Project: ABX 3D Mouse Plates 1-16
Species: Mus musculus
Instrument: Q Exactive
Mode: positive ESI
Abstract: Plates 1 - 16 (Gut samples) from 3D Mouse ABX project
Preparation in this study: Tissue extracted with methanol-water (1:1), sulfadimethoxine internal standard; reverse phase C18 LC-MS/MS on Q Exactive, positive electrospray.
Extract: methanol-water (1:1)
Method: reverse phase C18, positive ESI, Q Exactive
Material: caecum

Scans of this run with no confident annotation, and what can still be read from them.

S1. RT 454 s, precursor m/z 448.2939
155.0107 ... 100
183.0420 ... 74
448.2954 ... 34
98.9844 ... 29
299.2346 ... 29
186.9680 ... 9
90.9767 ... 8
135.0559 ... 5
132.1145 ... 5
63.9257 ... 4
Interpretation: Ranked ion formulas (unconfirmed): C26H39N3NaO2+ (81% of fragment height).

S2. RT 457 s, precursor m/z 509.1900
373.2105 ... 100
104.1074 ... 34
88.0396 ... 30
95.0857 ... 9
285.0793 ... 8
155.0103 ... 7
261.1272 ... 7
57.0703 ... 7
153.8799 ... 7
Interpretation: Fragments with one fitting formula: 104.1074 C5H14NO+, 95.0857 C7H11+, 88.0396 C3H6NO2+, 57.0703 C4H9+. Possible markers: 104.1074 (choline).

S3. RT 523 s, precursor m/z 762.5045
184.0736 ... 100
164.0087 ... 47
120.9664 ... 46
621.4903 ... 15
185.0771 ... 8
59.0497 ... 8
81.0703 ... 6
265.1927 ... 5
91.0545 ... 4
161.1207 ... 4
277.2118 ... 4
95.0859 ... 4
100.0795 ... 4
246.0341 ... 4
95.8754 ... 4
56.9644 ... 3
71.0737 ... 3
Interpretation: Tentative composition C41H74NNaO8P+.
Peaks:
- 59.0497 = C3H7O+
- 81.0703 = C6H9+
- 91.0545 = C7H7+
- 164.0087 = C2H8NNaO4P+
- 621.4903 = C37H68NO4P+•

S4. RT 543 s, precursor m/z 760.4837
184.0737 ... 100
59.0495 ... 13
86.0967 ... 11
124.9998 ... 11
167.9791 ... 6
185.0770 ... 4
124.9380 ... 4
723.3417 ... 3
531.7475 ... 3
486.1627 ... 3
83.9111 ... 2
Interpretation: Fragments with one fitting formula: 86.0967 C5H12N+, 59.0495 C3H7O+.

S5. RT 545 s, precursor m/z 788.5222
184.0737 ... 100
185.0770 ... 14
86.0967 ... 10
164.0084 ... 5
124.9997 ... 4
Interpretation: Tentative composition C43H76NNaO8P+. This ion alone may not settle the call.
Peaks:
- 86.0967 = C5H12N+
- 164.0084 = C2H8NNaO4P+

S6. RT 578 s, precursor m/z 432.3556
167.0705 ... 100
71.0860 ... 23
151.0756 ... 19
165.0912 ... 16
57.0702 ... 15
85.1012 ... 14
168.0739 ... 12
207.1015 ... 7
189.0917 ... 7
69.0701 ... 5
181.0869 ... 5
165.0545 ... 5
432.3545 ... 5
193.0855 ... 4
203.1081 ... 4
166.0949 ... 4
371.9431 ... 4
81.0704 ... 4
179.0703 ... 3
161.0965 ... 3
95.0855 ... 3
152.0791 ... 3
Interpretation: Tentative composition C28H47O3+. The selected precursor is its M+1 isotope peak.
